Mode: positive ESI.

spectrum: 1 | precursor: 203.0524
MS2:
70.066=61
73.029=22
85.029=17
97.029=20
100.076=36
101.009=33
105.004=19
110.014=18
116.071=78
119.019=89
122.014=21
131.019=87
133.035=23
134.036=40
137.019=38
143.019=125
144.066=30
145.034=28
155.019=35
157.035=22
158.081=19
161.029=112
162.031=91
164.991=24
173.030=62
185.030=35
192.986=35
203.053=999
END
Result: Fragments with one fitting formula: 73.029 C3H5O2+. It comes off at 72 s.

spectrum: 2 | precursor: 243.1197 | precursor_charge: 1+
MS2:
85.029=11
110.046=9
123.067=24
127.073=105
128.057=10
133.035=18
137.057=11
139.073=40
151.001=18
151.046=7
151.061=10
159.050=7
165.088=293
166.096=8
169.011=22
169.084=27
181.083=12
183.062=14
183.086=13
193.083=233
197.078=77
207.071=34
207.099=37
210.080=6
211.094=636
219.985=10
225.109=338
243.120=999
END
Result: Losses from the precursor: H2O to 225.109, CH4O to 211.094, C2H6O to 197.078. It comes off at 73 s.

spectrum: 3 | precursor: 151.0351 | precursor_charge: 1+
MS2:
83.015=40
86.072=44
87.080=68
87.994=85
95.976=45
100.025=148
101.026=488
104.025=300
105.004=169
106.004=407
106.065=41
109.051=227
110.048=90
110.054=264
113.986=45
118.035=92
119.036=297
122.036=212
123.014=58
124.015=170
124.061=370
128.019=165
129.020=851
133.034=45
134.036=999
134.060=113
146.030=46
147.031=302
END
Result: No annotation. It comes off at 73 s.

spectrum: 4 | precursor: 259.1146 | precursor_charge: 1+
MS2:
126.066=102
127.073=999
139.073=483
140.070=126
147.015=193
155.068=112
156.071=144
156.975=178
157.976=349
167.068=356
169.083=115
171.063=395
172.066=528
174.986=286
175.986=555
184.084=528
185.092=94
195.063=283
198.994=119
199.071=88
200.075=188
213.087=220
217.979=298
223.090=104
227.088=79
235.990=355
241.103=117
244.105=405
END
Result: Losses from the precursor: C2H5NO2 to 184.084, C5H8O4 to 127.073. Fragments with one fitting formula: 140.070 C7H10NO2+, 126.066 C5H8N3O+. It comes off at 74 s.

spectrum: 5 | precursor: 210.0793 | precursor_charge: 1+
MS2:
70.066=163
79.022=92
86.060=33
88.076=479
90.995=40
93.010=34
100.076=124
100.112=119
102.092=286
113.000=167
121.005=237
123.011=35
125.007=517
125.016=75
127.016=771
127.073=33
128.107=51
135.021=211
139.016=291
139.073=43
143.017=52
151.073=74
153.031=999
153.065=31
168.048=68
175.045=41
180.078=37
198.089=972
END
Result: Tentative composition C7H16NO4S+. This scan alone may not settle the call. Some main peaks are unassigned, so the spectrum may be mixed. It comes off at 76 s.

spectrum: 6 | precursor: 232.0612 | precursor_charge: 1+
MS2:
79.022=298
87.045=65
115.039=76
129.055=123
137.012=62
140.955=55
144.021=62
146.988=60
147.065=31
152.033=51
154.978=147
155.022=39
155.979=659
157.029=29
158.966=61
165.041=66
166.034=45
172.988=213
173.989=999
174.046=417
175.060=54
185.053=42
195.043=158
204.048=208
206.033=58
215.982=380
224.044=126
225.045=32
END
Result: The ion is C7H15NNaO4S+. This scan alone may not settle the call. Some main peaks are unassigned, so the spectrum may be mixed. It comes off at 76 s.

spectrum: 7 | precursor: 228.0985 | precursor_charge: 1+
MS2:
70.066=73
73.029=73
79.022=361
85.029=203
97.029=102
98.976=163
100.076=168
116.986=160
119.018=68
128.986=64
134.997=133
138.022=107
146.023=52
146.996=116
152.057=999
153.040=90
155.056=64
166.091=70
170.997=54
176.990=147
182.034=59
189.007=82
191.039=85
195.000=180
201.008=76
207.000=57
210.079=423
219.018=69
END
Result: Fragments with one fitting formula: 100.076 C5H10NO+, 97.029 C5H5O2+, 85.029 C4H5O2+, 73.029 C3H5O2+, 70.066 C4H8N+. It comes off at 79 s.

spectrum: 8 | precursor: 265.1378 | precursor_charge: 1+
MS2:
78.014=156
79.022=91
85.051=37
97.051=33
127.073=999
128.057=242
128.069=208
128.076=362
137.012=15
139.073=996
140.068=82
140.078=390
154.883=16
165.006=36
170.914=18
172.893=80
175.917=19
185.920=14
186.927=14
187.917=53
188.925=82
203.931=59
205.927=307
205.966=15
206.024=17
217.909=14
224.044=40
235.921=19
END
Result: [M+H]+ of C7H12N12; best candidate, uncertain: Nc1nc(N)nc(NCNc2nc(N)nc(N)n2)n1. It comes off at 79 s.
Structure candidates for C7H12N12 [M+H]+, most likely first: Nc1nc(N)nc(NCNc2nc(N)nc(N)n2)n1, p=0.64; other, p=0.36

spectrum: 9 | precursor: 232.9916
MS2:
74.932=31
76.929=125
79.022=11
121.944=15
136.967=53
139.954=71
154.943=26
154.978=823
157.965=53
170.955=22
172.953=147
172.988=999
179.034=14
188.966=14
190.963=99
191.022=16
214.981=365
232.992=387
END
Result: Reads as inorganic or metal-containing ion. It comes off at 80 s.

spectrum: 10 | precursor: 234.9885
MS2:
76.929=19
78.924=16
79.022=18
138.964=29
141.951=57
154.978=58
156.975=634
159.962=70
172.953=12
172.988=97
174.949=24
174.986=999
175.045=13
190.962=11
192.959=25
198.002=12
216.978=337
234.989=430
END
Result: Losses from the precursor: H2O to 216.978. Candidate ion formulas, none certain: C5H8NaO7S+ 0.14. It comes off at 80 s.

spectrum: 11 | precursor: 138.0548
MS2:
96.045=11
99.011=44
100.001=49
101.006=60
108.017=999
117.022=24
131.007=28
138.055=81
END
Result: The ion is C7H8NO2+. Some main peaks are unassigned, so the spectrum may be mixed. It comes off at 82 s.

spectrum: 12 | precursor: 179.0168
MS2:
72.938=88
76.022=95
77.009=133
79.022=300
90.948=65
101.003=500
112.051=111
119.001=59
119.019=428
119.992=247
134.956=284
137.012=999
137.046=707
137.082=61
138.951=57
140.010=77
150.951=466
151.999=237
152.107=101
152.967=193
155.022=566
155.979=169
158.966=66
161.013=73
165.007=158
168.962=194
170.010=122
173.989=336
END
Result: Reads as inorganic or metal-containing ion. This scan alone may not settle the call. It comes off at 82 s.

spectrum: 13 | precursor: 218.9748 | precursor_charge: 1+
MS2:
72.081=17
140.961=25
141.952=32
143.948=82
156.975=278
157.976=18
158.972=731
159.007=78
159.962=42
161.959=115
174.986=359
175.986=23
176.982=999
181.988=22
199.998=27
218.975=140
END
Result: Reads as inorganic or metal-containing ion. It comes off at 83 s.

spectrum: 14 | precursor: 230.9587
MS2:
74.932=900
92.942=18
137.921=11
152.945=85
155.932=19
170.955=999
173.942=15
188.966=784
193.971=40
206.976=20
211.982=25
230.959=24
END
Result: Reads as inorganic or metal-containing ion. It comes off at 83 s.

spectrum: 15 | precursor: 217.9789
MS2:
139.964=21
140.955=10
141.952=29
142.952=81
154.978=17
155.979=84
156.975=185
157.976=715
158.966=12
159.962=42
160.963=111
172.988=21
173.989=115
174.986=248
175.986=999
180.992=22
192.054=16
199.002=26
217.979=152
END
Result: Reads as inorganic or metal-containing ion. It comes off at 83 s.

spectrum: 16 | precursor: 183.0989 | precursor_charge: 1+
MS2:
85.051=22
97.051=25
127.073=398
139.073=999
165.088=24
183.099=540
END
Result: [M+H]+ of C6H10N6O, probably 3-[(4,6-diamino-1,3,5-triazin-2-yl)amino]propanal, Nc1nc(N)nc(NCCC=O)n1. It comes off at 85 s.
Structure candidates for C6H10N6O [M+H]+, most likely first: 3-[(4,6-diamino-1,3,5-triazin-2-yl)amino]propanal, Nc1nc(N)nc(NCCC=O)n1, p=0.77; other, p=0.23

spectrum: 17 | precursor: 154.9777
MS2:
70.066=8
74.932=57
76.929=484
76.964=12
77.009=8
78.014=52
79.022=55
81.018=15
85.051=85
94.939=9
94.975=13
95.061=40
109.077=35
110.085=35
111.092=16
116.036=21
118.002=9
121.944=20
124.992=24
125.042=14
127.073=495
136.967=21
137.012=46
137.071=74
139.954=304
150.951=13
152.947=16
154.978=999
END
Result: No annotation. It comes off at 86 s.

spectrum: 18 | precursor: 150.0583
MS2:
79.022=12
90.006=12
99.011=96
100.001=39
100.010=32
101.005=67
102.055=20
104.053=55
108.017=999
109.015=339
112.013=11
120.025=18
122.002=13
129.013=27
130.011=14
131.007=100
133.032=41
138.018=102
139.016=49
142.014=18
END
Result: Tentative composition C5H12NO2S+. This scan alone may not settle the call. Some main peaks are unassigned, so the spectrum may be mixed. It comes off at 90 s.

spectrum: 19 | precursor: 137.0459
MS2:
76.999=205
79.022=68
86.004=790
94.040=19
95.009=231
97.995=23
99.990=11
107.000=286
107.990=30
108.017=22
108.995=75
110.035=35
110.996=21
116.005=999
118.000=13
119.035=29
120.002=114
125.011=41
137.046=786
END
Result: Likely formula C5H4N4O ([M+H]+, ion C5H5N4O+). Some main peaks are unassigned, so the spectrum may be mixed. It comes off at 90 s.

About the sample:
Species named by the depositors: Streptomyces
Instrument: Q Exactive
Extract: methanol
Title: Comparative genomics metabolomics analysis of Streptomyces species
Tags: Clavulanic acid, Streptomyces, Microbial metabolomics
